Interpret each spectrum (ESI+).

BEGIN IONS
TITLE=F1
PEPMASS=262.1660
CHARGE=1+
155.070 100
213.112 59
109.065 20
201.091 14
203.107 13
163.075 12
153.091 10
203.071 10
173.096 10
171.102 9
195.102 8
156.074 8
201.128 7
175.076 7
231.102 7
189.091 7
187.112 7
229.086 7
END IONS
Composition C12H24NO5+; not identified further. This scan alone may not settle the call. tR 6.7 min.

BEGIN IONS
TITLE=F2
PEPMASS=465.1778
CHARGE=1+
465.174 100 C23H29O10+ (precursor)
81.034 55 C5H5O+
218.957 52
141.055 42 C7H9O3+
433.151 19 C22H25O9+ (CH4O lost)
387.143 19 C21H23O7+ (C2H6O3 lost)
311.128 18 C19H19O4+ (C4H10O6 lost)
327.123 17 C19H19O5+ (C4H10O5 lost)
463.159 17
139.031 17
255.102 17 C16H15O3+
463.197 17
449.181 17
371.149 16 C21H23O6+ (C2H6O4 lost)
431.171 16
153.055 16 C8H9O3+
449.020 15
309.113 15
END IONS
Best ion formula, uncertain: C23H29O10+. Confidence 0.81. tR 6.5 min.

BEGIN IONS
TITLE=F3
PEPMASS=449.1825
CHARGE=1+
449.179 100 C23H29O9+ (precursor)
143.118 18
447.163 17
417.155 16 C22H25O8+ (CH4O lost)
431.171 16 C23H27O8+ (H2O lost)
227.107 15 C15H15O2+
371.150 15 C21H23O6+ (C2H6O3 lost)
269.117 15 C17H17O3+ (C6H12O6 lost)
281.117 15 C18H17O3+ (C5H12O6 lost)
311.127 14 C19H19O4+ (C4H10O5 lost)
355.156 14 C21H23O5+ (C2H6O4 lost)
215.107 14 C14H15O2+
341.139 14 C20H21O5+ (C3H8O4 lost)
297.112 13 C18H17O4+ (C5H12O5 lost)
313.143 13 C19H21O4+ (C4H8O5 lost)
389.158 13
433.186 13
257.117 13 C16H17O3+ (C7H12O6 lost)
END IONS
Best ion formula, uncertain: C23H29O9+. Confidence 0.72. tR 6.7 min.

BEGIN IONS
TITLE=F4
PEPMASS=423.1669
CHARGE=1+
423.163 100 C21H27O9+ (precursor)
421.148 41
285.112 38 C17H17O4+ (C4H10O5 lost)
345.133 38 C19H21O6+ (C2H6O3 lost)
405.155 33 C21H25O8+ (H2O lost)
421.184 32
257.117 31 C16H17O3+ (C5H10O6 lost)
363.142 31
329.138 29 C19H21O5+ (C2H6O4 lost)
241.122 28 C16H17O2+ (C5H10O7 lost)
287.127 26 C17H19O4+ (C4H8O5 lost)
407.171 26
331.117 26 C18H19O6+ (C3H8O3 lost)
201.091 25 C13H13O2+
269.118 24 C17H17O3+ (C4H10O6 lost)
215.107 24 C14H15O2+
389.157 24
213.091 23 C14H13O2+
END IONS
Likely formula C21H26O9 ([M+H]+, ion C21H27O9+). Confidence 0.87. tR 6.6 min.

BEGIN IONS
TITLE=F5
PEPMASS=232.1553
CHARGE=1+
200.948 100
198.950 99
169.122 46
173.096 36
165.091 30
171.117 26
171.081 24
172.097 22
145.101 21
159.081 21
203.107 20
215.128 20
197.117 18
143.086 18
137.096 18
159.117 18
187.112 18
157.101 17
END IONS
Composition C11H22NO4+; not identified further. Some main peaks are unassigned, so the spectrum may be mixed. tR 6.6 min.

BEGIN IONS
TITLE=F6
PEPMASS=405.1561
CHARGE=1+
405.153 100 C21H25O8+ (precursor)
403.171 27
345.132 24
403.140 23
285.113 21 C17H17O4+ (C4H8O4 lost)
299.128 20 C18H19O4+ (C3H6O4 lost)
373.129 19 C20H21O7+ (CH4O lost)
269.117 19 C17H17O3+ (C4H8O5 lost)
257.117 18 C16H17O3+ (C5H8O5 lost)
255.102 17 C16H15O3+ (C5H10O5 lost)
329.139 16 C19H21O5+ (C2H4O3 lost)
327.123 16 C19H19O5+ (C2H6O3 lost)
255.138 16 C17H19O2+ (C4H6O6 lost)
211.112 15 C15H15O+ (C6H10O7 lost)
239.107 15 C16H15O2+ (C5H10O6 lost)
241.086 15 C15H13O3+ (C6H12O5 lost)
259.096 15 C15H15O4+ (C6H10O4 lost)
197.097 15 C14H13O+
END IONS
Best ion formula, uncertain: C21H25O8+. Confidence 0.90. tR 6.6 min.

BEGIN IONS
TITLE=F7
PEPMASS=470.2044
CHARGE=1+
81.034 100 C5H5O+
141.055 92 C7H9O3+
220.955 91
451.017 21
140.039 20
153.055 20 C8H9O3+
139.031 19
222.952 18
183.065 17 C9H11O4+
91.022 15
142.036 14
421.150 13 C21H25O9+ (CH7NO lost)
375.143 13 C20H23O7+ (C2H9NO3 lost)
275.093 12 C15H15O5+ (C7H17NO5 lost)
403.139 12 C21H23O8+ (CH9NO2 lost)
435.165 12 C22H27O9+ (H2O + NH3 lost)
315.124 11
141.028 11
END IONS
Best ion formula, uncertain: C22H32NO10+. This scan alone may not settle the call. Confidence 0.73. tR 6.5 min.

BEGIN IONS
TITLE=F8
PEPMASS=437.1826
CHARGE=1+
437.179 100 C22H29O9+ (precursor)
435.163 44
419.171 35 C22H27O8+ (H2O lost)
405.155 29 C21H25O8+ (CH4O lost)
299.128 28 C18H19O4+ (C4H10O5 lost)
403.176 27
387.144 27 C21H23O7+ (CH6O2 lost)
257.117 26 C16H17O3+ (C6H12O6 lost)
313.144 26 C19H21O4+ (C3H8O5 lost)
359.149 25 C20H23O6+ (C2H6O3 lost)
285.112 25 C17H17O4+ (C5H12O5 lost)
227.107 24 C15H15O2+
271.133 24 C17H19O3+ (C5H10O6 lost)
421.187 24
213.091 23 C14H13O2+
243.102 23 C15H15O3+ (C7H14O6 lost)
287.127 23 C17H19O4+ (C5H10O5 lost)
267.102 22
END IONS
Best ion formula, uncertain: C22H29O9+. Confidence 0.80. tR 6.6 min.
Possible structures for C22H28O9 [M+H]+ (probability): holocanthone, CC(=O)OC1C(=O)OC2CC3C(C)=CC(=O)C(O)C3(C)C3C4(O)OCC23C1C(C)C4O: 29%; COC(=O)C(CC(=O)O)C1(C)CCC2C(=O)OC(c3ccoc3)CC2(C)C1C(=O)OC: 4%; COC(=O)CC(C(=O)OC)C1(C)CCC2C(=O)OC(c3ccoc3)CC2C1C(=O)OC: 4%; something else: 63%

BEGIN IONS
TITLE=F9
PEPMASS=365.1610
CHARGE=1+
363.193 100
365.159 43 C19H25O7+ (precursor)
201.091 25 C13H13O2+ (C6H12O5 lost)
347.148 23
363.140 21
305.137 20
231.102 20 C14H15O3+ (C5H10O4 lost)
215.107 19 C14H15O2+ (C5H10O5 lost)
245.118 19 C15H17O3+ (C4H8O4 lost)
243.102 18 C15H15O3+ (C4H10O4 lost)
287.128 18 C17H19O4+ (C2H6O3 lost)
227.107 18 C15H15O2+ (C4H10O5 lost)
259.133 17 C16H19O3+ (C3H6O4 lost)
213.091 17 C14H13O2+ (C5H12O5 lost)
199.112 17 C14H15O+ (C5H10O6 lost)
217.086 16 C13H13O3+ (C6H12O4 lost)
243.138 16 C16H19O2+ (C3H6O5 lost)
229.086 16 C14H13O3+ (C5H12O4 lost)
END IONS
Likely formula C19H24O7 ([M+H]+, ion C19H25O7+). Confidence 0.93. tR 6.3 min.

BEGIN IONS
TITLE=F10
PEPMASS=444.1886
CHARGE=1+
349.128 100 C18H21O7+ (C2H9NO3 lost)
395.131 95
377.123 90 C19H21O8+ (CH9NO2 lost)
409.150 88 C20H25O9+ (H2O + NH3 lost)
289.107 68
271.096 66
281.118 65 C18H17O3+ (C2H13NO7 lost)
273.113 62
255.102 60
163.076 57 C10H11O2+
245.117 57 C15H17O3+ (C5H13NO7 lost)
261.113 57 C15H17O4+ (C5H13NO6 lost)
231.102 56 C14H15O3+
317.102 55 C17H17O6+ (C3H13NO4 lost)
149.060 54 C9H9O2+
135.081 53 C9H11O+
271.133 53 C17H19O3+ (C3H11NO7 lost)
213.091 53 C14H13O2+
END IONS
Best ion formula, uncertain: C20H30NO10+. Confidence 0.58. tR 6.4 min.

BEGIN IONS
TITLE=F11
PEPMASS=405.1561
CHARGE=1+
405.154 100 C21H25O8+ (precursor)
403.176 25
285.112 23 C17H17O4+ (C4H8O4 lost)
403.138 22
239.107 22 C16H15O2+ (C5H10O6 lost)
327.124 22 C19H19O5+ (C2H6O3 lost)
257.117 21 C16H17O3+ (C5H8O5 lost)
299.128 20 C18H19O4+ (C3H6O4 lost)
215.107 20 C14H15O2+ (C7H10O6 lost)
313.107 20 C18H17O5+ (C3H8O3 lost)
345.131 19
269.117 19 C17H17O3+ (C4H8O5 lost)
283.133 19 C18H19O3+ (C3H6O5 lost)
227.106 18 C15H15O2+ (C6H10O6 lost)
267.101 18 C17H15O3+ (C4H10O5 lost)
243.102 18 C15H15O3+ (C6H10O5 lost)
343.154 17 C20H23O5+ (CH2O3 lost)
213.091 17 C14H13O2+ (C7H12O6 lost)
END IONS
Best ion formula, uncertain: C21H25O8+. Confidence 0.90. tR 6.3 min.

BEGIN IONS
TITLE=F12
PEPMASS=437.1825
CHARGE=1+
437.179 100 C22H29O9+ (precursor)
435.164 52
257.118 39 C16H17O3+ (C6H12O6 lost)
299.127 36 C18H19O4+ (C4H10O5 lost)
435.200 36
419.171 34 C22H27O8+ (H2O lost)
359.149 34 C20H23O6+ (C2H6O3 lost)
315.123 33 C18H19O5+ (C4H10O4 lost)
285.113 31 C17H17O4+ (C5H12O5 lost)
287.127 31 C17H19O4+ (C5H10O5 lost)
283.134 30 C18H19O3+ (C4H10O6 lost)
231.102 30 C14H15O3+
387.143 30 C21H23O7+ (CH6O2 lost)
269.117 29 C17H17O3+ (C5H12O6 lost)
403.176 29
421.183 29
313.143 28 C19H21O4+ (C3H8O5 lost)
341.140 28 C20H21O5+ (C2H8O4 lost)
END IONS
Best ion formula, uncertain: C22H29O9+. Confidence 0.73. tR 6.7 min.

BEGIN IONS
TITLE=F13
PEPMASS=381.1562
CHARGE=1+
379.259 100
381.152 45 C19H25O8+ (precursor)
303.122 33 C17H19O5+ (C2H6O3 lost)
361.249 24
243.102 22 C15H15O3+ (C4H10O5 lost)
289.107 22 C16H17O5+ (C3H8O3 lost)
215.107 21 C14H15O2+ (C5H10O6 lost)
321.130 21
331.117 21 C18H19O6+ (CH6O2 lost)
349.126 21
261.112 20 C15H17O4+ (C4H8O4 lost)
287.128 20 C17H19O4+ (C2H6O4 lost)
173.096 19 C12H13O+
365.159 18
271.097 17 C16H15O4+ (C3H10O4 lost)
185.096 17 C13H13O+ (C6H12O7 lost)
363.142 17
245.118 17 C15H17O3+ (C4H8O5 lost)
END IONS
Likely formula C19H24O8 ([M+H]+, ion C19H25O8+). Confidence 0.88. tR 6.5 min.

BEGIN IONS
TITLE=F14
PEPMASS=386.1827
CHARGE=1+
351.144 100 C18H23O7+ (H2O + NH3 lost)
337.127 95 C17H21O7+ (CH7NO lost)
231.102 78
327.123 76
291.123 71 C16H19O5+ (C2H9NO3 lost)
325.146 69
239.107 67 C16H15O2+ (C2H13NO6 lost)
283.134 67
319.118 66 C17H19O6+ (CH9NO2 lost)
247.097 66
253.123 66 C17H17O2+ (CH11NO6 lost)
265.123 65
205.086 64 C12H13O3+ (C6H15NO5 lost)
277.107 63 C15H17O5+ (C3H11NO3 lost)
267.101 59 C17H15O3+ (CH13NO5 lost)
213.091 59
233.081 59
189.091 59 C12H13O2+ (C6H15NO6 lost)
END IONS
Best ion formula, uncertain: C18H28NO8+. Confidence 0.54. tR 6.4 min.

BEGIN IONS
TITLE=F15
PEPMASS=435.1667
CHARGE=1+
435.164 100 C22H27O9+ (precursor)
433.185 18
297.113 18 C18H17O4+ (C4H10O5 lost)
357.132 18 C20H21O6+ (C2H6O3 lost)
403.140 16 C21H23O8+ (CH4O lost)
299.128 16 C18H19O4+ (C4H8O5 lost)
375.144 16 C20H23O7+ (C2H4O2 lost)
213.091 16 C14H13O2+
311.128 16 C19H19O4+ (C3H8O5 lost)
417.155 15 C22H25O8+ (H2O lost)
243.102 14 C15H15O3+ (C7H12O6 lost)
229.086 14 C14H13O3+
255.102 14 C16H15O3+ (C6H12O6 lost)
419.171 14
341.139 13 C20H21O5+ (C2H6O4 lost)
401.157 13
211.112 13 C15H15O+
189.092 13 C12H13O2+
END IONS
Best ion formula, uncertain: C22H27O9+. Confidence 0.81. tR 6.4 min.

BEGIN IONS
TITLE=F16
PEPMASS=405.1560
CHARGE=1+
405.153 100 C21H25O8+ (precursor)
403.138 25
403.175 25
345.133 24 C19H21O6+ (C2H4O2 lost)
373.126 22
285.112 21 C17H17O4+ (C4H8O4 lost)
327.124 20 C19H19O5+ (C2H6O3 lost)
299.128 20 C18H19O4+ (C3H6O4 lost)
387.143 19 C21H23O7+ (H2O lost)
313.107 18 C18H17O5+ (C3H8O3 lost)
283.133 17 C18H19O3+ (C3H6O5 lost)
267.102 17 C17H15O3+ (C4H10O5 lost)
257.117 17 C16H17O3+ (C5H8O5 lost)
329.138 17 C19H21O5+ (C2H4O3 lost)
227.106 16 C15H15O2+ (C6H10O6 lost)
269.117 16 C17H17O3+ (C4H8O5 lost)
225.091 15 C15H13O2+ (C6H12O6 lost)
359.148 15
END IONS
Best ion formula, uncertain: C21H25O8+. Confidence 0.90. tR 6.5 min.

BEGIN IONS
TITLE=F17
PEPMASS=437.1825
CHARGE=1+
437.179 100 C22H29O9+ (precursor)
435.164 50
419.171 40 C22H27O8+ (H2O lost)
327.122 36 C19H19O5+ (C3H10O4 lost)
299.128 35 C18H19O4+ (C4H10O5 lost)
271.096 34 C16H15O4+ (C6H14O5 lost)
245.118 33 C15H17O3+ (C7H12O6 lost)
401.160 33 C22H25O7+ (2 H2O lost)
359.150 33 C20H23O6+ (C2H6O3 lost)
343.118 33 C19H19O6+ (C3H10O3 lost)
241.086 32 C15H13O3+ (C7H16O6 lost)
285.113 32 C17H17O4+ (C5H12O5 lost)
403.140 31 C21H23O8+ (CH6O lost)
239.107 30 C16H15O2+ (C6H14O7 lost)
227.107 30 C15H15O2+
406.151 29
243.102 28 C15H15O3+ (C7H14O6 lost)
175.112 27 C12H15O+
END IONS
Likely formula C22H28O9 ([M+H]+, ion C22H29O9+). Confidence 0.92. tR 6.5 min.

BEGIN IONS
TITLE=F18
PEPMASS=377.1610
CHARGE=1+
377.159 100 C20H25O7+ (precursor)
317.137 32
271.133 27 C17H19O3+ (C3H6O4 lost)
299.128 27 C18H19O4+ (C2H6O3 lost)
257.117 26 C16H17O3+ (C4H8O4 lost)
345.132 25
359.150 25 C20H23O6+ (H2O lost)
215.107 24 C14H15O2+ (C6H10O5 lost)
227.107 23 C15H15O2+ (C5H10O5 lost)
241.122 23 C16H17O2+ (C4H8O5 lost)
243.102 23 C15H15O3+ (C5H10O4 lost)
285.113 22 C17H17O4+ (C3H8O3 lost)
303.122 22 C17H19O5+ (C3H6O2 lost)
229.122 21 C15H17O2+ (C5H8O5 lost)
213.091 21 C14H13O2+ (C6H12O5 lost)
239.107 21 C16H15O2+ (C4H10O5 lost)
199.112 20 C14H15O+ (C6H10O6 lost)
231.102 19 C14H15O3+ (C6H10O4 lost)
END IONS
Likely formula C20H24O7 ([M+H]+, ion C20H25O7+). Confidence 0.95. tR 6.6 min.

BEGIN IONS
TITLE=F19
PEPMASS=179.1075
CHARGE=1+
179.107 100 C11H15O2+ (precursor)
119.086 47 C9H11+ (C2H4O2 lost)
163.039 46
133.101 40 C10H13+ (CH2O2 lost)
177.091 36
161.096 31 C11H13O+ (H2O lost)
137.096 27 C9H13O+ (C2H2O lost)
105.070 23 C8H9+ (C3H6O2 lost)
121.065 21 C8H9O+ (C3H6O lost)
151.076 18 C9H11O2+ (C2H4 lost)
107.086 17 C8H11+ (C3H4O2 lost)
93.070 15 C7H9+ (C4H6O2 lost)
91.055 15 C7H7+ (C4H8O2 lost)
135.081 15 C9H11O+ (C2H4O lost)
151.112 14 C10H15O+ (CO lost)
177.128 14
121.101 13 C9H13+ (C2H2O2 lost)
117.070 12 C9H9+ (C2H6O2 lost)
END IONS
Likely formula C11H14O2 ([M+H]+, ion C11H15O2+). Confidence 0.85. tR 6.4 min.

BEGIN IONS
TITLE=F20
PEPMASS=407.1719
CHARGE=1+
407.169 100 C21H27O8+ (precursor)
329.138 37 C19H21O5+ (C2H6O3 lost)
301.143 30 C18H21O4+ (C3H6O4 lost)
375.141 30
389.159 29 C21H25O7+ (H2O lost)
347.148 29 C19H23O6+ (C2H4O2 lost)
269.117 27 C17H17O3+ (C4H10O5 lost)
255.102 27 C16H15O3+ (C5H12O5 lost)
227.107 27 C15H15O2+ (C6H12O6 lost)
331.116 27
405.154 26
215.107 25 C14H15O2+ (C7H12O6 lost)
241.122 25 C16H17O2+ (C5H10O6 lost)
287.127 24 C17H19O4+ (C4H8O4 lost)
273.112 24 C16H17O4+ (C5H10O4 lost)
271.096 24 C16H15O4+ (C5H12O4 lost)
405.282 24
331.153 22
END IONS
Likely formula C21H26O8 ([M+H]+, ion C21H27O8+). Confidence 0.83. tR 6.6 min.
Possible structures for C21H26O8 [M+H]+ (probability): Ailantinol A, COC(=O)C(C)C1CC(=O)OC2CC3C(C)=CC(=O)C(O)C3(C)C3C(=O)OCC213: 38%; COC(=O)CC1C(C)C(=O)OC2CC3C(C)=CC(=O)C(O)C3(C)C3C(=O)OCC213: 3%; something else: 59%

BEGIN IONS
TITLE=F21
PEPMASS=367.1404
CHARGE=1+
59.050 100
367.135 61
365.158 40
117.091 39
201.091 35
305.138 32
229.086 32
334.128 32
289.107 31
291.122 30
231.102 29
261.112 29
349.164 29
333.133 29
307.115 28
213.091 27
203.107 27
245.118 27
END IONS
By mass alone: 59.050 C3H7O+. tR 6.5 min.

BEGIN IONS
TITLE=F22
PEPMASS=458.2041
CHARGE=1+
391.138 100 C20H23O8+ (CH9NO2 lost)
409.149 92 C20H25O9+ (CH7NO lost)
363.144 90 C19H23O7+ (C2H9NO3 lost)
423.164 80 C21H27O9+ (H2O + NH3 lost)
331.117 66 C18H19O6+ (C3H13NO4 lost)
289.107 65
345.133 65 C19H21O6+ (C2H11NO4 lost)
217.086 62 C13H13O3+
303.122 61
215.107 60 C14H15O2+
271.097 58
285.112 58
301.143 57 C18H21O4+ (C3H11NO6 lost)
239.107 57 C16H15O2+
257.117 56
301.107 55
153.055 55 C8H9O3+
261.112 54 C15H17O4+ (C6H15NO6 lost)
END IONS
Best ion formula, uncertain: C21H32NO10+. Confidence 0.56. tR 6.8 min.

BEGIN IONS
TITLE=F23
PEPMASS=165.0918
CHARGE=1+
119.086 100 C9H11+ (CH2O2 lost)
165.091 97 C10H13O2+ (precursor)
163.039 69
137.096 64 C9H13O+ (CO lost)
147.081 47 C10H11O+ (H2O lost)
135.044 40 C8H7O2+ (C2H6 lost)
91.055 26 C7H7+ (C3H6O2 lost)
163.076 26
105.070 25 C8H9+ (C2H4O2 lost)
146.032 23
145.029 23
136.048 23
109.102 22 C8H13+ (C2O2 lost)
163.112 21
123.081 18 C8H11O+ (C2H2O lost)
93.070 16 C7H9+ (C3H4O2 lost)
107.086 16 C8H11+ (C2H2O2 lost)
137.060 16 C8H9O2+ (C2H4 lost)
END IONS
Likely formula C10H12O2 ([M+H]+, ion C10H13O2+). Confidence 0.84. tR 6.5 min.
Possible structures for C10H12O2 [M+H]+ (probability): Duroquinone, CC1=C(C)C(=O)C(C)=C(C)C1=O: 8%; 3,5-dimethyl-7,7a-dihydro-6H-1-benzofuran-2-one, CC1=CC2=C(C)C(=O)OC2CC1: 5%; 3-[(1E)-4-methylpenta-1,3-dienyl]-2H-furan-5-one, CC(C)=CC=CC1=CC(=O)OC1: 4%; 4,4-dimethyl-5,7a-dihydro-1-benzofuran-2-one, CC1(C)CC=CC2OC(=O)C=C21: 4%; 4,7-dimethyl-4a,5-dihydro-4H-cyclopenta[c]pyran-3-one, CC1=CCC2C1=COC(=O)C2C: 4%; something else: 75%

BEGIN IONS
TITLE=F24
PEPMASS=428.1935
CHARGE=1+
393.154 100 C20H25O8+ (H2O + NH3 lost)
361.127 90 C19H21O7+ (CH9NO2 lost)
379.139 81 C19H23O8+ (CH7NO lost)
333.133 80 C18H21O6+ (C2H9NO3 lost)
301.107 70 C17H17O5+ (C3H13NO4 lost)
259.097 70
289.107 70
349.126 68
229.123 63 C15H17O2+ (C5H13NO7 lost)
411.166 61 C20H27O9+ (NH3 lost)
395.131 59
189.092 59 C12H13O2+
247.096 59 C14H15O4+ (C6H15NO5 lost)
201.091 58 C13H13O2+
243.102 58
319.117 57 C17H19O6+ (C3H11NO3 lost)
377.122 57
231.102 57 C14H15O3+ (C6H15NO6 lost)
END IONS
Best ion formula, uncertain: C20H30NO9+. Confidence 0.79. tR 6.5 min.

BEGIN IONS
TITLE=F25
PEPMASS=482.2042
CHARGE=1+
447.165 100 C23H27O9+ (H2O + NH3 lost)
311.128 94
387.144 90 C21H23O7+ (C2H9NO3 lost)
433.148 85 C22H25O9+ (CH7NO lost)
465.176 81 C23H29O10+ (NH3 lost)
345.134 78 C19H21O6+ (C4H11NO4 lost)
419.171 76 C22H27O8+ (CH5NO2 lost)
285.112 74 C17H17O4+ (C6H15NO6 lost)
405.155 74 C21H25O8+ (C2H7NO2 lost)
357.134 70 C20H21O6+ (C3H11NO4 lost)
447.203 69
255.102 67 C16H15O3+
450.178 67 C22H28NO9+ (CH4O lost)
355.119 66 C20H19O6+ (C3H13NO4 lost)
213.092 66 C14H13O2+
329.139 65 C19H21O5+ (C4H11NO5 lost)
449.147 64
403.139 64 C21H23O8+ (C2H9NO2 lost)
END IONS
Best ion formula, uncertain: C23H32NO10+. Another ion of the same compound would help confirm this. Confidence 0.65. tR 6.6 min.

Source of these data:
Listed for the study as a whole: Synechococcus, environmental samples
Instrument: Q Exactive HF-X
Study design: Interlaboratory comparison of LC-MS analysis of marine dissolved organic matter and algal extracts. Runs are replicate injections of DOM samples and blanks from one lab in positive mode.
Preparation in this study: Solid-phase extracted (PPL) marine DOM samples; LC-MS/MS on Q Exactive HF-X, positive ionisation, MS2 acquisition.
Method: positive mode, MS2, Q Exactive HF-X
Title: DOM Interlab-LCMS 2021 - lab 18
MassIVE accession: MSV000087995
